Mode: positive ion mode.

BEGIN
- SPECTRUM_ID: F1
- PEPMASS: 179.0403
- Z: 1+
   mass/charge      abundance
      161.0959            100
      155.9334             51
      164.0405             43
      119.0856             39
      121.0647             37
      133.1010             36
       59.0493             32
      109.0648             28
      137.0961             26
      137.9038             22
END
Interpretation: Formula: undetermined. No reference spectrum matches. RT = 12.6 min

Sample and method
Source: Mus musculus
MS platform: Thermo Exactive Plus Orbitrap
Run details: method: HILIC, positive mode; genotype: wild type; treatment: medium control (no LPS, complete medium); material: bone marrow-derived macrophages; time: 9 h; chromatography: HILIC; XBridge BEH Amide (150 x 2.1mm, 2.5um)
Project: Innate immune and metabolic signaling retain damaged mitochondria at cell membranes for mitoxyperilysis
